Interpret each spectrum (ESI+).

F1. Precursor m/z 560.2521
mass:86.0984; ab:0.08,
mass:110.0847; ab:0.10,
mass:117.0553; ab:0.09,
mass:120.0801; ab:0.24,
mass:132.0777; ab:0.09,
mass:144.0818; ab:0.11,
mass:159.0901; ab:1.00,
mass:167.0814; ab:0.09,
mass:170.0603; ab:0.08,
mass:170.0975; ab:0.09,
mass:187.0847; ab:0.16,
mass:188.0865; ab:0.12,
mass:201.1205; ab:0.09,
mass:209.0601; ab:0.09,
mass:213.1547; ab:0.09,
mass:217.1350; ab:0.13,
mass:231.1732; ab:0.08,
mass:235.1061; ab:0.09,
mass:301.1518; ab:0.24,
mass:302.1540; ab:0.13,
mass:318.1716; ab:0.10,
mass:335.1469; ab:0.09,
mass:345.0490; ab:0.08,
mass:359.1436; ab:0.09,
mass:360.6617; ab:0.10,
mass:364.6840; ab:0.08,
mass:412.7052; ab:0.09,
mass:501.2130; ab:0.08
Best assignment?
Tentative composition C27H38N5O6S+. This scan alone may not settle the call. Retention time: 268 s.

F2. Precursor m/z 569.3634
mass:185.1597; ab:0.10,
mass:199.1809; ab:0.08; id:C11H23N2O+,
mass:200.1346; ab:0.09,
mass:201.1244; ab:0.34; id:C12H15N3+•,
mass:202.1245; ab:0.12,
mass:203.1035; ab:0.10,
mass:213.1599; ab:0.24; id:C11H21N2O2+,
mass:227.1730; ab:0.25,
mass:229.1151; ab:0.28; id:C5H17N4O6+,
mass:229.1535; ab:1.00; id:C11H21N2O3+,
mass:231.1676; ab:0.08,
mass:242.1449; ab:0.16; id:C6H20N5O5+,
mass:321.2073; ab:0.07; id:C19H29O4+,
mass:328.2400; ab:0.13; id:C22H32O2+•,
mass:340.2580; ab:0.28; id:C18H34N3O3+,
mass:341.2454; ab:0.07,
mass:342.1962; ab:0.11; id:C11H28N5O7+,
mass:347.2202; ab:0.08,
mass:355.2330; ab:0.10; id:C17H31N4O4+,
mass:412.1884; ab:0.09,
mass:440.3351; ab:0.12,
mass:455.3143; ab:0.09; id:C25H39N6O2+,
mass:456.3311; ab:0.11,
mass:470.2490; ab:0.10,
mass:471.2681; ab:0.07,
mass:524.6476; ab:0.07,
mass:551.3556; ab:0.08; id:C27H47N6O6+ (H2O lost),
mass:566.3263; ab:0.08
What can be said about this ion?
Tentative composition C27H49N6O7+. This scan alone may not settle the call. Estimated probability 0.80. Retention time: 271 s.

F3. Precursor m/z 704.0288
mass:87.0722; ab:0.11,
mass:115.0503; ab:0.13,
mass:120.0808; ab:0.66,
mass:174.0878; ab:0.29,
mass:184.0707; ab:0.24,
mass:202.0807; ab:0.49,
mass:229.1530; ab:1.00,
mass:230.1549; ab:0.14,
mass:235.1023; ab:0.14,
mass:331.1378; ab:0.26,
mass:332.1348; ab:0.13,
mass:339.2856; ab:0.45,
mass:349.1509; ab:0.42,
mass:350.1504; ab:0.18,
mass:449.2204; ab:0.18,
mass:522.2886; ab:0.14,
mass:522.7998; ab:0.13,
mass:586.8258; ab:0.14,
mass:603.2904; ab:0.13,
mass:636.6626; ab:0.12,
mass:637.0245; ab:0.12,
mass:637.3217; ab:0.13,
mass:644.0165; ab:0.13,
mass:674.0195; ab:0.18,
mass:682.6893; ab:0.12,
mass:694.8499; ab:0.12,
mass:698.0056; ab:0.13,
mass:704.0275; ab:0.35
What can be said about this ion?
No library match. No confident formula. Neutral losses: CH2O to 674.0195. Fragments with one fitting formula: 120.0808 C8H10N+. Possible markers: 120.0808 (phenylalanine immonium). Retention time: 299 s.

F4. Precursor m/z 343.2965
mass:91.0678; ab:0.07,
mass:104.0705; ab:0.09; id:C4H10NO2+,
mass:105.0295; ab:0.09; id:C2H5N2O3+,
mass:109.1021; ab:0.13,
mass:155.0882; ab:0.11,
mass:195.0883; ab:0.12,
mass:199.0594; ab:0.08,
mass:239.9192; ab:0.08,
mass:240.1146; ab:0.09,
mass:240.2302; ab:1.00; id:C15H30NO+,
mass:241.2453; ab:0.23,
mass:242.0701; ab:0.08,
mass:255.1168; ab:0.05,
mass:267.1225; ab:0.09,
mass:302.1356; ab:0.07
Identity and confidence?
Tentative composition C19H39N2O3+. Class: Carboxylic acids and derivatives. Estimated probability 0.88. Retention time: 324 s.

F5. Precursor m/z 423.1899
mass:121.1215; ab:0.09,
mass:144.0423; ab:0.17,
mass:150.0836; ab:0.08,
mass:164.9270; ab:0.08,
mass:172.0391; ab:0.78; id:C10H6NO2+,
mass:179.9931; ab:0.08,
mass:187.0972; ab:0.09; id:C9H15O4+,
mass:190.0506; ab:1.00; id:C10H8NO3+,
mass:191.0547; ab:0.16,
mass:209.0272; ab:0.07,
mass:212.1002; ab:0.07,
mass:218.8587; ab:0.11,
mass:223.0897; ab:0.06,
mass:231.0512; ab:0.07,
mass:236.9123; ab:0.09,
mass:237.1112; ab:0.08; id:C13H17O4+,
mass:238.8976; ab:0.06,
mass:248.9721; ab:0.07,
mass:259.9886; ab:0.07,
mass:282.9210; ab:0.06,
mass:293.1959; ab:0.08,
mass:300.9807; ab:0.06,
mass:304.1695; ab:0.08; id:C21H22NO+,
mass:323.1414; ab:0.07,
mass:330.2054; ab:0.07,
mass:331.1104; ab:0.06,
mass:367.1289; ab:0.06; id:C20H19N2O5+ (C4H8 lost),
mass:368.1232; ab:0.08
What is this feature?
Likely formula C24H26N2O5 ([M+H]+, ion C24H27N2O5+). Estimated probability 0.81. Retention time: 327 s.

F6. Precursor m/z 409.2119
mass:164.1105; ab:0.04,
mass:172.0393; ab:0.64; id:C10H6NO2+,
mass:173.0391; ab:0.06,
mass:190.0504; ab:1.00; id:C10H8NO3+,
mass:191.0525; ab:0.16,
mass:335.1376; ab:0.24; id:C20H19N2O3+ (C4H10O lost),
mass:336.1444; ab:0.07
Annotation?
Likely formula C24H28N2O4 ([M+H]+, ion C24H29N2O4+). This scan alone may not settle the call. Estimated probability 0.73. Retention time: 336 s.

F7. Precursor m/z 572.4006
mass:84.0807; ab:0.17; id:C5H10N+,
mass:101.1042; ab:0.06,
mass:102.0513; ab:0.06,
mass:129.1024; ab:1.00; id:C6H13N2O+,
mass:129.1552; ab:0.05,
mass:171.1150; ab:0.07,
mass:177.0892; ab:0.05,
mass:186.1210; ab:0.13,
mass:187.0325; ab:0.05,
mass:197.0963; ab:0.08; id:C14H13O+,
mass:197.1302; ab:0.07,
mass:198.0900; ab:0.07; id:C13H12NO+,
mass:200.1466; ab:0.06,
mass:216.0991; ab:0.05,
mass:263.0684; ab:0.05,
mass:268.1242; ab:0.05; id:C7H18N5O6+,
mass:295.1236; ab:0.06,
mass:305.1734; ab:0.15,
mass:309.8095; ab:0.05,
mass:315.1712; ab:0.07,
mass:321.0880; ab:0.05,
mass:364.0359; ab:0.07,
mass:373.0352; ab:0.06,
mass:391.1847; ab:0.05,
mass:408.7971; ab:0.05,
mass:466.9760; ab:0.05,
mass:483.3608; ab:0.10,
mass:485.3498; ab:0.05
Identity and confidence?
Likely formula C28H53N5O7 ([M+H]+, ion C28H54N5O7+). Class: Polypeptides. This scan alone may not settle the call. Estimated probability 0.92. Retention time: 343 s.
Chance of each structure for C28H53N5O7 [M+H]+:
0.11 CCCCCCCCCCCCCC(=O)NCC(=O)NC(CCCCN)C(=O)NC(CO)C(=O)NC(C)C(=O)O (in silico)
0.89 other

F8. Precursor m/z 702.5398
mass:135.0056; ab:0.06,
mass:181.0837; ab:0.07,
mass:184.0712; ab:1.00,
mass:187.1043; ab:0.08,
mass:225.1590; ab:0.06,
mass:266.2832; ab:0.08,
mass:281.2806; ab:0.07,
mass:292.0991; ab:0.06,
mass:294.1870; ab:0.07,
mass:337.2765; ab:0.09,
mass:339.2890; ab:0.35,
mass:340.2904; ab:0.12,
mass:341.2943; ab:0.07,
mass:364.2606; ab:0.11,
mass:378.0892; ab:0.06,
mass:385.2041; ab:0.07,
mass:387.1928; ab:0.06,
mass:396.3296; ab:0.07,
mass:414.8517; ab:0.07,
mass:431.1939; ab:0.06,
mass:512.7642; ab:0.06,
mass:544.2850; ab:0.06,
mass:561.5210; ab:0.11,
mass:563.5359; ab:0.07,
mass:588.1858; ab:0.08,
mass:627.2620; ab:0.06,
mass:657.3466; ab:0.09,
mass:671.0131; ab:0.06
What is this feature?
Tentative composition C39H77NO7P+. This scan alone may not settle the call. Retention time: 351 s.

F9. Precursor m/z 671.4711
mass:84.0816; ab:0.14; id:C5H10N+,
mass:87.0592; ab:0.06,
mass:87.1001; ab:0.05,
mass:109.1019; ab:0.07; id:C8H13+,
mass:129.1029; ab:0.65; id:C6H13N2O+,
mass:138.0509; ab:0.06,
mass:186.1237; ab:1.00; id:C8H16N3O2+,
mass:200.1378; ab:0.06,
mass:201.0498; ab:0.06; id:C7H9N2O5+,
mass:219.1334; ab:0.07,
mass:243.1487; ab:0.14; id:C15H19N2O+,
mass:281.1958; ab:0.12,
mass:339.0972; ab:0.06,
mass:347.2303; ab:0.05,
mass:434.3998; ab:0.06; id:C28H52NO2+,
mass:453.3442; ab:0.11,
mass:486.2713; ab:0.06,
mass:538.4385; ab:0.06; id:C27H60N3O7+,
mass:541.8364; ab:0.05,
mass:548.4162; ab:0.14,
mass:566.4280; ab:0.37; id:C30H56N5O5+,
mass:567.4253; ab:0.17; id:C29H55N6O5+,
mass:598.9140; ab:0.05,
mass:605.3364; ab:0.06,
mass:633.7896; ab:0.06,
mass:643.6481; ab:0.07,
mass:653.4574; ab:0.15; id:C33H61N6O7+ (H2O lost),
mass:671.4675; ab:0.58; id:precursor
What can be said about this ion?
Likely formula C33H62N6O8 ([M+H]+, ion C33H63N6O8+). Estimated probability 0.77. Retention time: 354 s.

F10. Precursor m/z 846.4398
mass:119.0864; ab:0.36; id:C9H11+,
mass:135.0794; ab:0.23; id:C9H11O+,
mass:281.1376; ab:0.17; id:C15H21O5+,
mass:415.2099; ab:0.75; id:C24H31O6+,
mass:416.2141; ab:0.21,
mass:437.1921; ab:1.00
What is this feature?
Tentatively Austinoneol, C=C1C2(C)CC3=C(C)C4(C=CC(=O)OC4(C)C)CCC3(C)C1(C(=O)OC)C(=O)C2O or a related isomer (C24H30O6, [2M+NH4]+). This ion alone may not settle the call. Estimated probability 0.50. Retention time: 363 s.

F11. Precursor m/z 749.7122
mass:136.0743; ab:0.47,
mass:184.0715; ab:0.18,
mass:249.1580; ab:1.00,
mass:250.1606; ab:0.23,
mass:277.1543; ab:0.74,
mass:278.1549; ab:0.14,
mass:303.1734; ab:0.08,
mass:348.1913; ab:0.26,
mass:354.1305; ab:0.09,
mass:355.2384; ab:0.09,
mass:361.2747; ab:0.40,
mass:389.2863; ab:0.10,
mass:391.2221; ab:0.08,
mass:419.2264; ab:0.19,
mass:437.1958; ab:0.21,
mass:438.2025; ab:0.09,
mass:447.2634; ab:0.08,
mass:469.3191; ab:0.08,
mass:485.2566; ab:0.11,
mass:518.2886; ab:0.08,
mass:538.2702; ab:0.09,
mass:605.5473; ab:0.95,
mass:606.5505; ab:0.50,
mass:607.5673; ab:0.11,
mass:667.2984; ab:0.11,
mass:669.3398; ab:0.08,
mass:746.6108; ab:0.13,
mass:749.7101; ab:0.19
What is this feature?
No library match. Candidate ion formulas, none certain: C47H93N2O4+, score 0.56. Assuming C47H93N2O4+: assigned ions: 607.5673 C39H75O4+, 605.5473 C39H73O4+, 361.2747 C23H37O3+, 249.1580 C14H21N2O2+, 136.0743 C8H10NO+. Retention time: 370 s.

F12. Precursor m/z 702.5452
mass:95.0844; ab:0.05; id:C7H11+,
mass:125.1358; ab:0.04,
mass:136.0756; ab:0.05; id:C8H10NO+,
mass:137.1320; ab:0.07; id:C10H17+,
mass:184.0725; ab:1.00,
mass:185.0755; ab:0.05,
mass:219.1248; ab:0.05,
mass:266.2805; ab:0.04,
mass:268.2975; ab:0.04; id:C18H38N+,
mass:279.2692; ab:0.05; id:C19H35O+,
mass:337.2710; ab:0.06; id:C21H37O3+,
mass:339.2917; ab:0.21; id:C24H37N+•,
mass:340.2981; ab:0.11; id:C24H38N+,
mass:343.1942; ab:0.05,
mass:386.2506; ab:0.05,
mass:466.2665; ab:0.04,
mass:473.2073; ab:0.06,
mass:530.1326; ab:0.06,
mass:550.2628; ab:0.04,
mass:561.5205; ab:0.05; id:C37H69O3+,
mass:562.5347; ab:0.04; id:C33H73NO3P+,
mass:564.5397; ab:0.06,
mass:582.7432; ab:0.05,
mass:596.9831; ab:0.06,
mass:667.3162; ab:0.05,
mass:682.8354; ab:0.05
What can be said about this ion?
Tentative composition C39H77NO7P+. Class: Glycerophospholipids. Estimated probability 0.58. Retention time: 382 s.

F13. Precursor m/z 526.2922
mass:86.0963; ab:0.08; id:C5H12N+,
mass:91.0531; ab:0.10; id:C7H7+,
mass:91.0951; ab:0.09,
mass:105.0687; ab:0.08; id:C8H9+,
mass:107.0839; ab:0.09,
mass:117.0709; ab:0.08,
mass:119.0859; ab:0.18; id:C9H11+,
mass:120.9641; ab:0.12,
mass:121.0994; ab:0.09,
mass:133.0988; ab:0.20,
mass:143.0887; ab:0.09,
mass:145.1006; ab:0.10; id:C11H13+,
mass:149.0955; ab:0.08; id:C10H13O+,
mass:159.1121; ab:0.08,
mass:173.1302; ab:0.10,
mass:175.1165; ab:0.09,
mass:181.0997; ab:0.08,
mass:184.0734; ab:0.11,
mass:185.1324; ab:0.15; id:C14H17+,
mass:187.1172; ab:0.11,
mass:341.2993; ab:0.11,
mass:361.2706; ab:0.14; id:C23H37O3+,
mass:383.2486; ab:0.25,
mass:385.2740; ab:1.00; id:C25H37O3+,
mass:386.2737; ab:0.28,
mass:480.2421; ab:0.08,
mass:481.2293; ab:0.13,
mass:482.2392; ab:0.09
What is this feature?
Tentative composition C27H45NO7P+. Class: Glycerophospholipids. Estimated probability 0.89. Retention time: 384 s.

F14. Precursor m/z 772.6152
mass:104.1083; ab:0.07,
mass:125.0015; ab:0.06,
mass:173.0952; ab:0.07; id:C12H13O+,
mass:181.0811; ab:0.06,
mass:184.0741; ab:1.00,
mass:184.1075; ab:0.08,
mass:187.1444; ab:0.08,
mass:194.2009; ab:0.07,
mass:254.9276; ab:0.07,
mass:345.1893; ab:0.06,
mass:362.2774; ab:0.10,
mass:435.9986; ab:0.06,
mass:467.2366; ab:0.07,
mass:473.1938; ab:0.06,
mass:477.1759; ab:0.07,
mass:481.2394; ab:0.06,
mass:515.2481; ab:0.09,
mass:523.2245; ab:0.06,
mass:589.2247; ab:0.06,
mass:589.5204; ab:0.11,
mass:590.5409; ab:0.10,
mass:591.5185; ab:0.06,
mass:625.3663; ab:0.06,
mass:629.5504; ab:0.10; id:C41H73O4+,
mass:708.9675; ab:0.06,
mass:713.1033; ab:0.06,
mass:725.3524; ab:0.06,
mass:731.3723; ab:0.07
What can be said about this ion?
Probably PC O-36:2, C44H86NO7P, as [M+H]+. This scan alone may not settle the call. Estimated probability 0.75. Retention time: 388 s.

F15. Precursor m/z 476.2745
mass:120.9660; ab:0.05,
mass:136.9326; ab:0.07,
mass:163.1497; ab:0.06,
mass:165.0827; ab:0.07,
mass:174.9867; ab:0.10,
mass:194.9991; ab:0.10,
mass:252.9180; ab:0.06,
mass:263.0771; ab:0.06,
mass:274.1537; ab:0.09; id:C11H26NNaO3P+,
mass:278.1339; ab:0.06,
mass:281.6965; ab:0.10,
mass:313.2730; ab:0.33; id:C19H37O3+,
mass:314.2852; ab:0.05,
mass:330.2008; ab:0.05,
mass:332.9518; ab:0.05,
mass:339.3026; ab:0.06,
mass:343.1866; ab:0.05,
mass:345.1825; ab:0.05,
mass:353.2691; ab:0.05,
mass:389.2763; ab:0.06,
mass:415.2287; ab:0.12,
mass:433.2315; ab:1.00; id:C19H39NaO7P+ (C2H5N lost),
mass:434.2359; ab:0.25,
mass:435.2407; ab:0.11,
mass:449.2126; ab:0.06,
mass:454.8044; ab:0.08,
mass:471.1391; ab:0.06,
mass:476.2757; ab:0.08; id:precursor
Which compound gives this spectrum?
Tentatively the lipid LPE 16:0 (C21H44NO7P, [M+Na]+). Estimated probability 0.52. Retention time: 400 s.

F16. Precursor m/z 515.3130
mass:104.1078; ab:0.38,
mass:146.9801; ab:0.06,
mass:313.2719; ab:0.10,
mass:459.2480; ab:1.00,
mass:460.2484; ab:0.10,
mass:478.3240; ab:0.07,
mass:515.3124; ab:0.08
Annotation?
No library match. No confident formula. Neutral losses: C4H8 to 459.2480. Fragments with one fitting formula: 104.1078 C5H14NO+. Possible markers: 104.1078 (choline). Retention time: 402 s.

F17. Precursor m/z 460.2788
mass:106.1128; ab:0.10,
mass:138.9764; ab:0.08,
mass:154.9385; ab:0.15,
mass:172.9585; ab:0.08,
mass:173.0594; ab:0.07; id:C11H9O2+,
mass:176.9928; ab:0.78; id:C3H7NaO5P+,
mass:177.9917; ab:0.07,
mass:208.9698; ab:0.07,
mass:210.9691; ab:0.11,
mass:212.9934; ab:0.08,
mass:216.9055; ab:0.13,
mass:228.1885; ab:0.08,
mass:228.9725; ab:0.09,
mass:256.9915; ab:0.09,
mass:262.8992; ab:0.07,
mass:266.2791; ab:0.17,
mass:270.9308; ab:0.07,
mass:290.9363; ab:0.07,
mass:337.2704; ab:0.07; id:C19H38NaO3+,
mass:349.0328; ab:0.08,
mass:399.2307; ab:0.07,
mass:400.2274; ab:0.08,
mass:416.2025; ab:0.06,
mass:417.2366; ab:1.00; id:C19H39NaO6P+ (C2H5N lost),
mass:418.2411; ab:0.29,
mass:420.2686; ab:0.07,
mass:437.1967; ab:0.09,
mass:451.2120; ab:0.11
Annotation?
Tentatively the lipid LPE O-16:1 (C21H44NO6P, [M+Na]+). Estimated probability 0.58. Retention time: 412 s.

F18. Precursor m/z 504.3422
mass:104.1076; ab:0.12; id:C5H14NO+,
mass:120.9640; ab:0.07,
mass:131.0867; ab:0.05,
mass:145.1068; ab:0.05,
mass:146.9841; ab:0.07; id:C4H4O4P+,
mass:182.0159; ab:0.05,
mass:184.0674; ab:0.05,
mass:184.0871; ab:0.05,
mass:189.0537; ab:0.04,
mass:194.9967; ab:0.12,
mass:237.9440; ab:0.04,
mass:252.2635; ab:0.04,
mass:339.2884; ab:0.17,
mass:361.2842; ab:0.05; id:C20H42O3P+,
mass:371.2185; ab:0.04,
mass:445.2665; ab:1.00; id:C21H43NaO6P+ (C3H9N lost),
mass:446.2733; ab:0.11,
mass:459.2482; ab:0.26,
mass:459.3904; ab:0.04,
mass:460.2735; ab:0.05,
mass:475.2004; ab:0.06,
mass:490.9844; ab:0.05,
mass:502.2945; ab:0.04,
mass:504.3365; ab:0.06; id:precursor
Best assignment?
Tentatively the lipid LPC O-16:0 (C24H52NO6P, [M+Na]+). Estimated probability 0.58. Retention time: 412 s.

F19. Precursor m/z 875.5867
mass:184.0727; ab:0.07,
mass:266.2844; ab:0.04; id:C18H36N+,
mass:284.2924; ab:0.10; id:C18H38NO+,
mass:395.2527; ab:0.04,
mass:420.2875; ab:0.12,
mass:421.2877; ab:0.05,
mass:438.2971; ab:1.00,
mass:439.3017; ab:0.26,
mass:440.3086; ab:0.07,
mass:544.3447; ab:0.04
What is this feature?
Tentative composition C42H89N2O12P2+. This ion alone may not settle the call. Estimated probability 0.72. Retention time: 412 s.

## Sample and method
Sample origin: Homo sapiens
Acquired on: maXis
Study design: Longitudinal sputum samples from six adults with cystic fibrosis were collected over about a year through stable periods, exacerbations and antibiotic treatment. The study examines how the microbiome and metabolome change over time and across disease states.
Extract: ethyl acetate and methanol
Clinical group: cystic fibrosis
Material: sputum
Method: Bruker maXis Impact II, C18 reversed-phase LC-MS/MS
Project: Longitudinal CF Sputum Samples
Accession: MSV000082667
